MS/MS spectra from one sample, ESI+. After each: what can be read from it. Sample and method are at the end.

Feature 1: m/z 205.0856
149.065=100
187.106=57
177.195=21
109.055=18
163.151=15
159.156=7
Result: Tentative composition C12H13O3+. This scan alone may not settle the call. Some main peaks are unassigned, so the spectrum may be mixed. RT = 8.7 min

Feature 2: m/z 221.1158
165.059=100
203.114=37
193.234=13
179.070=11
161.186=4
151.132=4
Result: Composition C13H17O3+; not identified further. This scan alone may not settle the call. Some main peaks are unassigned, so the spectrum may be mixed. RT = 9.3 min

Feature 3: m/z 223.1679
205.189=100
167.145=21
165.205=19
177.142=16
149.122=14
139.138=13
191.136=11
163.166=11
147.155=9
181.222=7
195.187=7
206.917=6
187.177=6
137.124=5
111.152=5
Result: Composition C14H23O2+; not identified further. This scan alone may not settle the call. RT = 8.4 min

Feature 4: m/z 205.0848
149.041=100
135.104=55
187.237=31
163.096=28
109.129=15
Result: Tentative composition C12H13O3+. This scan alone may not settle the call. Some main peaks are unassigned, so the spectrum may be mixed. RT = 9.7 min

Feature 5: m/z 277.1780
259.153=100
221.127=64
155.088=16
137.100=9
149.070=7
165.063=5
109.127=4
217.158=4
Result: Tentative composition C17H25O3+. This scan alone may not settle the call. Some main peaks are unassigned, so the spectrum may be mixed. RT = 8.9 min

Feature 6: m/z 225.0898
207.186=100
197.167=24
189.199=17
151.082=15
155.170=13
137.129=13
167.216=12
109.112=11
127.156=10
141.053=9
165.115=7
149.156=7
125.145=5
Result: Composition C15H13O2+; not identified further. This scan alone may not settle the call. Some main peaks are unassigned, so the spectrum may be mixed. RT = 9.2 min

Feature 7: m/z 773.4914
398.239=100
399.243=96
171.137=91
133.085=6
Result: By mass alone: 171.137 C10H19O2+, 133.085 C6H13O3+. No formula scored well. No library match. RT = 7.7 min

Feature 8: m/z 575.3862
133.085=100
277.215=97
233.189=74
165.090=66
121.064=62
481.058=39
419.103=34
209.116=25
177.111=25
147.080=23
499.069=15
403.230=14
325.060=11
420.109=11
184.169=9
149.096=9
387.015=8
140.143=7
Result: By mass alone: 149.096 C10H13O+, 140.143 C9H18N+, 133.085 C6H13O3+, 121.064 C8H9O+. Commonly read as 133.085 (polyethylene glycol unit), though other structures fit. Ranked ion formulas (unconfirmed): C29H55N2O9+ (70% of fragment height). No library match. RT = 9.2 min

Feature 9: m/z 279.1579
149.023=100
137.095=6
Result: Likely formula C16H22O4 ([M+H]+, ion C16H23O4+). Estimated probability 0.98. RT = 8.9 min.
Structure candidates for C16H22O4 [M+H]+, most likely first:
- Dibutyl phthalate, CCCCOC(=O)c1ccccc1C(=O)OCCCC (30%)
- Diisobutyl phthalate, CC(C)COC(=O)c1ccccc1C(=O)OCC(C)C (7%)
- MEHP, CCCCC(CC)COC(=O)c1ccccc1C(=O)O (5%)
- not listed (58%)
Fragment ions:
- 149.023 C8H5O3+
- 137.095 C9H13O+

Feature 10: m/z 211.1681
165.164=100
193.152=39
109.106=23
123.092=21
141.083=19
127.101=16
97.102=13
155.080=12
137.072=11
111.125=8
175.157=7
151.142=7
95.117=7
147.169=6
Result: Composition C13H23O2+; not identified further. Some main peaks are unassigned, so the spectrum may be mixed. RT = 8.2 min

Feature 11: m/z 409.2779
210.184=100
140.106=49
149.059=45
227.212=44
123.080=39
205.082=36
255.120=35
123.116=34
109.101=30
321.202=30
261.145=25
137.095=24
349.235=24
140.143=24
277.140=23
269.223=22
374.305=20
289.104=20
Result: By mass alone: 140.143 C9H18N+, 123.116 C9H15+, 123.080 C8H11O+, 109.101 C8H13+. Ranked ion formulas (unconfirmed): C21H37N4O4+ (73% of fragment height). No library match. RT = 7.9 min

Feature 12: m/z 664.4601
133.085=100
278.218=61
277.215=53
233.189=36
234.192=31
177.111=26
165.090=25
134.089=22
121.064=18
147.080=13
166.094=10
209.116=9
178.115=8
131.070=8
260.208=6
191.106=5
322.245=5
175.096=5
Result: Tentatively Oxtoxynol-10, CC(C)(C)CC(C)(C)c1ccc(OCCOCCOCCOCCOCCOCCOCCOCCOCCOCCO)cc1 or a related isomer (C34H62O11, [M+NH4]+). Estimated probability 0.51. RT = 8.5 min.
Structure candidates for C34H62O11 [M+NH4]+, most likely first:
- Oxtoxynol-10, CC(C)(C)CC(C)(C)c1ccc(OCCOCCOCCOCCOCCOCCOCCOCCOCCOCCO)cc1 (36%)
- CCCCCCCCc1ccc(OCCOCCOCCOCCOCCOCCOCCOCCOCCOCCO)cc1 (8%)
- CCCCCC(C)(C)c1ccc(OCCOCCOCCOCCOCCOCCOCCOCCOCCOCCO)cc1 (5%)
- not listed (51%)
Fragment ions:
- 277.215 C18H29O2+
- 233.189 C16H25O+
- 209.116 C12H17O3+
- 191.106 C12H15O2+
- 177.111 C8H17O4+
- 175.096 C8H15O4+
- 165.090 C10H13O2+
- 147.080 C10H11O+
- 133.085 C6H13O3+
- 131.070 C6H11O3+
- 121.064 C8H9O+

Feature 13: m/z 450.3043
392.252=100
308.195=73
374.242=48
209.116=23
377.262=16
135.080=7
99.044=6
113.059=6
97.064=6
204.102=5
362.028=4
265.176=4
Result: By mass alone: 135.080 C9H11O+, 99.044 C5H7O2+, 97.064 C6H9O+. No formula scored well. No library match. RT = 8.6 min

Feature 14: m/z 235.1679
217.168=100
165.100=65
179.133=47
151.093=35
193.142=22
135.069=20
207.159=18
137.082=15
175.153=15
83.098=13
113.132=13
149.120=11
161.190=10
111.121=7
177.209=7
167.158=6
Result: Composition C15H23O2+; not identified further. This scan alone may not settle the call. Some main peaks are unassigned, so the spectrum may be mixed. RT = 9.8 min

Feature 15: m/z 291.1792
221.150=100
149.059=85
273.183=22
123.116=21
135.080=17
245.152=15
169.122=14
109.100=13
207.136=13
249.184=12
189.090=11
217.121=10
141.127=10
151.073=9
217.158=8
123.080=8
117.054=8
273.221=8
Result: By mass alone: 169.122 C10H17O2+, 141.127 C9H17O+, 123.116 C9H15+, 117.054 C5H9O3+, 109.100 C8H13+. No formula scored well. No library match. RT = 8.9 min

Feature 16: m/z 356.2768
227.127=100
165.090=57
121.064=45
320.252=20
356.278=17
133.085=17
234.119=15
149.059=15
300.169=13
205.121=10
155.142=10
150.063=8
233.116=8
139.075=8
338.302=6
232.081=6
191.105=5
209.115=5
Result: Likely formula C20H34O4 ([M+NH4]+, ion C20H38NO4+). Estimated probability 0.82. RT = 9.4 min.
Structure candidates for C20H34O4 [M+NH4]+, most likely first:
- CC(C)(C)CC(C)(C)c1ccc(OCCOCCOCCO)cc1 (32%)
- 2-[2-(2-octoxyethoxy)ethoxy]ethoxybenzene, CCCCCCCCOCCOCCOCCOc1ccccc1 (5%)
- not listed (63%)
Fragment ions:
- 356.278 C20H38NO4+ (precursor)
- 227.127 C12H19O4+
- 191.105 C12H15O2+
- 165.090 C10H13O2+
- 155.142 C10H19O+
- 149.059 C9H9O2+
- 139.075 C8H11O2+
- 121.064 C8H9O+

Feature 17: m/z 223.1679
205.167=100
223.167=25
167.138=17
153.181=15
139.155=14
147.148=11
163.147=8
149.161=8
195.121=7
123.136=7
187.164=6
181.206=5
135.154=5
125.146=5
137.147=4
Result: Composition C14H23O2+; not identified further. This scan alone may not settle the call. RT = 9.4 min

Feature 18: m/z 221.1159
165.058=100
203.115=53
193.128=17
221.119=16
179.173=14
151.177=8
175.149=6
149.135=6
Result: Composition C13H17O3+; not identified further. This scan alone may not settle the call. Some main peaks are unassigned, so the spectrum may be mixed. RT = 8.2 min

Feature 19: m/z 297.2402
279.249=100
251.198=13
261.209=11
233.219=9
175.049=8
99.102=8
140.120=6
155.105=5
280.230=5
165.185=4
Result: Tentative composition C18H33O3+. Some main peaks are unassigned, so the spectrum may be mixed. RT = 9.1 min

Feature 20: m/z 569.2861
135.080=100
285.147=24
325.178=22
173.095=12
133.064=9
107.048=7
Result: Tentatively CC(C)(c1ccc(O)cc1)c1ccc(OCC(O)COc2ccc(C(C)(C)c3ccc(OCC4CO4)cc3)cc2)cc1 or a related isomer (C36H40O6, [M+H]+). Estimated probability 0.51. RT = 9.3 min.
Structure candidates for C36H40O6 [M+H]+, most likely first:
- CC1(C)c2ccc(cc2)OCC(O)COc2ccc(cc2)C(C)(C)c2ccc(cc2)OCC(O)COc2ccc1cc2 (30%)
- CC(C)(c1ccc(O)cc1)c1ccc(OCC(O)COc2ccc(C(C)(C)c3ccc(OCC4CO4)cc3)cc2)cc1 (25%)
- not listed (45%)
Fragment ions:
- 325.178 C21H25O3+
- 285.147 C18H21O3+
- 173.095 C12H13O+
- 135.080 C9H11O+
- 133.064 C9H9O+
- 107.048 C7H7O+

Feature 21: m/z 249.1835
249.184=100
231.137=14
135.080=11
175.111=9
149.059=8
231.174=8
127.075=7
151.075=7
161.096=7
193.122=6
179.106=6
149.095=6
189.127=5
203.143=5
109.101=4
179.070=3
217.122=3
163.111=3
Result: Likely formula C16H24O2 ([M+H]+, ion C16H25O2+). Estimated probability 0.95. RT = 8.8 min.
Fragment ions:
- 249.184 C16H25O2+ (precursor)
- 231.174 C16H23O+ (loss of H2O)
- 203.143 C14H19O+ (loss of C2H6O)
- 193.122 C12H17O2+ (loss of C4H8)
- 189.127 C13H17O+ (loss of C3H8O)
- 179.106 C11H15O2+ (loss of C5H10)
- 175.111 C12H15O+ (loss of C4H10O)
- 163.111 C11H15O+ (loss of C5H10O)
- 161.096 C11H13O+ (loss of C5H12O)
- 151.075 C9H11O2+ (loss of C7H14)
- 149.095 C10H13O+
- 149.059 C9H9O2+
- 135.080 C9H11O+
- 127.075 C7H11O2+
- 109.101 C8H13+

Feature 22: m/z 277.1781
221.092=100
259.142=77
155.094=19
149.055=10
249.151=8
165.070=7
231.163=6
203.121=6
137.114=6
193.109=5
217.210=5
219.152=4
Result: Composition C17H25O3+; not identified further. This scan alone may not settle the call. Some main peaks are unassigned, so the spectrum may be mixed. RT = 7.9 min

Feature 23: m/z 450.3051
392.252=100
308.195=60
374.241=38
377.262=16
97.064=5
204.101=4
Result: No formula scored well. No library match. RT = 9.6 min

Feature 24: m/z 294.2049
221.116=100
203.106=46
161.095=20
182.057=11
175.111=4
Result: Likely formula C17H24O3 ([M+NH4]+, ion C17H28NO3+). Likely class: Benzene and substituted derivatives. Estimated probability 0.81. RT = 8.9 min.
Fragment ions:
- 221.116 C13H17O3+ (loss of C4H11N)
- 175.111 C12H15O+
- 161.095 C11H13O+

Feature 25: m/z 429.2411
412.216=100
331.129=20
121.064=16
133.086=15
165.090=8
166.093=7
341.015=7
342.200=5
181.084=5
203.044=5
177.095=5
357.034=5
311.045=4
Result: Mass differences fit NH3 to 412.216. By mass alone: 133.086 C6H13O3+, 121.064 C8H9O+. Commonly read as 133.086 (polyethylene glycol unit), though other structures fit. No formula scored well. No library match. RT = 9.4 min

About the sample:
Sample origin: Homo sapiens
Instrument: LTQ Orbitrap Velos
This injection: time: 12 h; extract: MPLEx chloroform phase (lipids); material: primary human microvascular endothelial cells; treatment: icMERS-CoV infection; method: lipidomics, positive mode, HSS T3 column, LTQ Orbitrap Velos
Data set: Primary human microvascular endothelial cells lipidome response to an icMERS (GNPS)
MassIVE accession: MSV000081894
